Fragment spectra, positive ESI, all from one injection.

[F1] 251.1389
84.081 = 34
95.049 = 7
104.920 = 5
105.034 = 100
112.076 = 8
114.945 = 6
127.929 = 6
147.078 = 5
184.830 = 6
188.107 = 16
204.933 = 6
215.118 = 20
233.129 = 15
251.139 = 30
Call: Tentatively 6-amino-2-benzamidohexanoic acid, NCCCCC(NC(=O)c1ccccc1)C(=O)O (C13H18N2O3, [M+H]+). Confidence 0.60. Retention time: 0.7 min.
Peak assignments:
84.081 = C5H10N+
95.049 = C6H7O+
105.034 = C7H5O+
112.076 = C6H10NO+
188.107 = C12H14NO+ loss of CH5NO2
215.118 = C13H15N2O+ loss of 2 H2O
233.129 = C13H17N2O2+ loss of H2O
251.139 = C13H19N2O3+ precursor
Chance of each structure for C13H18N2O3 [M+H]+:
6-amino-2-benzamidohexanoic acid, NCCCCC(NC(=O)c1ccccc1)C(=O)O: 60%
2-amino-6-(phenylformamido)hexanoic acid, NC(CCCCNC(=O)c1ccccc1)C(=O)O: 4%
other: 36%

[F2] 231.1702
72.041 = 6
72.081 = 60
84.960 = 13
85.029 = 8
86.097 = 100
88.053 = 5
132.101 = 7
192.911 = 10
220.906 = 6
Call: Likely formula C11H22N2O3 ([M+H]+, ion C11H23N2O3+). Likely class: Carboxylic acids and derivatives. Confidence 0.98. Retention time: 0.7 min.
Peak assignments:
72.081 = C4H10N+
85.029 = C4H5O2+
86.097 = C5H12N+
132.101 = C6H14NO2+ loss of C5H9NO
Chance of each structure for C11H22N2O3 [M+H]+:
Valylleucine, CC(C)CC(NC(=O)C(N)C(C)C)C(=O)O: 18%
ValylIsoleucine, CCC(C)C(NC(=O)C(N)C(C)C)C(=O)O: 8%
other: 74%

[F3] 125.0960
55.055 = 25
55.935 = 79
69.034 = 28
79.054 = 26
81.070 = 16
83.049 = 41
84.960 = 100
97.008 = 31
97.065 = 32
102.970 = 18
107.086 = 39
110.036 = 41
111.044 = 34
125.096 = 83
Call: The ion is C8H13O+. Some main peaks are unassigned, so the spectrum may be mixed. Retention time: 0.8 min.

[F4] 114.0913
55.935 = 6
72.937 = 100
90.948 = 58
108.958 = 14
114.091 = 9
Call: Ion formula probably C6H12NO+. Some main peaks are unassigned, so the spectrum may be mixed. Retention time: 0.9 min.

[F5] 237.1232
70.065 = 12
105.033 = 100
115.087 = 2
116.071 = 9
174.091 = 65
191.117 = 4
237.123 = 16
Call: Tentatively n5-benzoylornithine, NC(CCCNC(=O)c1ccccc1)C(=O)O (C12H16N2O3, [M+H]+). Likely class: Carboxylic acids and derivatives. Confidence 0.66. Retention time: 0.9 min.
Peak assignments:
70.065 = C4H8N+
105.033 = C7H5O+
116.071 = C5H10NO2+
174.091 = C11H12NO+ loss of CH5NO2
191.117 = C11H15N2O+ loss of CH2O2
237.123 = C12H17N2O3+ precursor
Chance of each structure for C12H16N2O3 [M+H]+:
n5-benzoylornithine, NC(CCCNC(=O)c1ccccc1)C(=O)O: 66%
5-amino-2-benzamidopentanoic acid, NCCCC(NC(=O)c1ccccc1)C(=O)O: 7%
other: 27%

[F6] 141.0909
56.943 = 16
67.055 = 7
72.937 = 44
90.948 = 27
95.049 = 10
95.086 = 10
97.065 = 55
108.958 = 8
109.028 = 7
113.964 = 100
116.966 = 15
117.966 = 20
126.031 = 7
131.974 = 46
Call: The ion is C8H13O2+. Some main peaks are unassigned, so the spectrum may be mixed. Retention time: 1.0 min.

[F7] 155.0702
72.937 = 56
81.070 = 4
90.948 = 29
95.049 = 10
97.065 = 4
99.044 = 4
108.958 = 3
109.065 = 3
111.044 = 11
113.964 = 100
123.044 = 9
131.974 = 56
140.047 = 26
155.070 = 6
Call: Likely formula C8H10O3 ([M+H]+, ion C8H11O3+). Some main peaks are unassigned, so the spectrum may be mixed. Retention time: 1.0 min.

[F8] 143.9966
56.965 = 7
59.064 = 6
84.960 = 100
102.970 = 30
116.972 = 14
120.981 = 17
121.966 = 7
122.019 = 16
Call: Reads as inorganic or metal-containing ion. Confidence 0.80. Retention time: 1.0 min.

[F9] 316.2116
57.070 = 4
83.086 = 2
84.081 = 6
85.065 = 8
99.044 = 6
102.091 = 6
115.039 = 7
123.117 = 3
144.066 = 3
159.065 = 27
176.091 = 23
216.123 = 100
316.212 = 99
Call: Tentatively COC(=O)CCC(=O)OCCN1C(C)(C)CC(O)CC1(C)C (C16H29NO5, [M+H]+). Confidence 0.66. Retention time: 1.1 min.
Peak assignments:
57.070 = C4H9+
84.081 = C5H10N+
85.065 = C5H9O+
99.044 = C5H7O2+
102.091 = C5H12NO+
115.039 = C5H7O3+
159.065 = C7H11O4+
176.091 = C7H14NO4+
216.123 = C10H18NO4+
316.212 = C16H30NO5+ precursor
Chance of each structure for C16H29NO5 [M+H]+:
COC(=O)CCC(=O)OCCN1C(C)(C)CC(O)CC1(C)C: 66%
C=C(CC(=O)OC)OOCCN1C(C)(C)CC(O)CC1(C)C: 6%
COC(=O)CCC(=O)OCCN1C(C)(C)CCC(O)C1(C)C: 3%
other: 25%

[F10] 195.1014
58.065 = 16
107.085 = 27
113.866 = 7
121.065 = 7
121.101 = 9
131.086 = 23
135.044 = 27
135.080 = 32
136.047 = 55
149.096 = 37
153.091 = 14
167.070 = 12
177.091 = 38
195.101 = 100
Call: Likely formula C11H14O3 ([M+H]+, ion C11H15O3+). Confidence 0.87. Retention time: 1.1 min.
Peak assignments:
107.085 = C8H11+ loss of C3H4O3
121.065 = C8H9O+ loss of C3H6O2
121.101 = C9H13+ loss of C2H2O3
131.086 = C10H11+ loss of CH2O2 + H2O
135.044 = C8H7O2+ loss of C3H8O
135.080 = C9H11O+ loss of C2H4O2
149.096 = C10H13O+ loss of CH2O2
153.091 = C9H13O2+ loss of C2H2O
167.070 = C9H11O3+ loss of C2H4
177.091 = C11H13O2+ loss of H2O
195.101 = C11H15O3+ precursor
Chance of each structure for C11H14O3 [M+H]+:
Galiellalactone, CC1C=C2C(=O)OC3CCC(C1)C23O: 18%
Dehydrololiolide, (R)-, CC1(C)CC(=O)CC2(C)OC(=O)C=C12: 6%
4a,5-dimethyl-4,5,6,7-tetrahydroisochromene-1,3-dione, CC1CCC=C2C(=O)OC(=O)CC21C: 4%
8-methyl-2-oxatricyclo[6.3.0.01,5]undecane-3,9-dione, CC12CCC3CC(=O)OC31CCC2=O: 3%
other: 69%

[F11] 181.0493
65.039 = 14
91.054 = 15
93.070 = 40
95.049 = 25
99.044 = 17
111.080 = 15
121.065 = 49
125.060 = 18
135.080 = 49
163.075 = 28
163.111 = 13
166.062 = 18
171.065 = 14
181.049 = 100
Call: Tentatively Syringic acid, COc1cc(C(=O)O)cc(OC)c1O (C9H10O5, [M+H-H2O]+). Confidence 0.56. Retention time: 1.1 min.
Peak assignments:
65.039 = C5H5+
91.054 = C7H7+ loss of C2H2O4
93.070 = C7H9+ loss of C2O4
95.049 = C6H7O+ loss of C3H2O3
99.044 = C5H7O2+ loss of C4H2O2
125.060 = C7H9O2+ loss of C2O2
181.049 = C9H9O4+ precursor
Chance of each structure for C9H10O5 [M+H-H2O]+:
Syringic acid, COc1cc(C(=O)O)cc(OC)c1O: 56%
3-Hydroxy-4,5-dimethoxybenzoic acid, COc1cc(C(=O)O)cc(O)c1OC: 4%
other: 40%

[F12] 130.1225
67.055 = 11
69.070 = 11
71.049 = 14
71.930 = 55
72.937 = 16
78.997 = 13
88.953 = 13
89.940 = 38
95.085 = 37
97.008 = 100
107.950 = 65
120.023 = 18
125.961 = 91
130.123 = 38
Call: Ion formula probably C7H16NO+. Some main peaks are unassigned, so the spectrum may be mixed. Retention time: 1.1 min.

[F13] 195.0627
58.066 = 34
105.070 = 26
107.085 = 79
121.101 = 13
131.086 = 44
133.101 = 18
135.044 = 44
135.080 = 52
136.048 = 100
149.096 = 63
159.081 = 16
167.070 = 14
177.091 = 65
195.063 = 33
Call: Ion formula probably C8H12NaO4+. Retention time: 1.1 min.

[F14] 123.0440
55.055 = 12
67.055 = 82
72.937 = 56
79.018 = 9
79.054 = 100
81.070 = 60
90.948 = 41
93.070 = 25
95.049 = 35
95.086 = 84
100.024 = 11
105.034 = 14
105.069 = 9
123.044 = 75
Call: Likely formula C7H6O2 ([M+H]+, ion C7H7O2+). Retention time: 1.2 min.

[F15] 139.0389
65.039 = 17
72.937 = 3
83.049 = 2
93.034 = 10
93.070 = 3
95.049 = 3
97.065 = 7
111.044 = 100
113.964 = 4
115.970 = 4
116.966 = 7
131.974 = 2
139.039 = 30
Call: Likely formula C7H6O3 ([M+H]+, ion C7H7O3+). Confidence 0.85. Retention time: 1.2 min.
Peak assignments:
65.039 = C5H5+ loss of C2H2O3
93.034 = C6H5O+ loss of CH2O2
111.044 = C6H7O2+ loss of CO
139.039 = C7H7O3+ precursor
Chance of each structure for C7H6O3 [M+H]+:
3,4-Dihydroxybenzaldehyde, O=Cc1ccc(O)c(O)c1: 38%
2,5-Dihydroxybenzaldehyde, O=Cc1cc(O)ccc1O: 11%
2,3-Dihydroxybenzaldehyde, O=Cc1cccc(O)c1O: 10%
3,5-Dihydroxybenzaldehyde, O=Cc1cc(O)cc(O)c1: 4%
other: 37%

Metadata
Source given for the study: environmental samples
MS platform: Q Exactive
Method: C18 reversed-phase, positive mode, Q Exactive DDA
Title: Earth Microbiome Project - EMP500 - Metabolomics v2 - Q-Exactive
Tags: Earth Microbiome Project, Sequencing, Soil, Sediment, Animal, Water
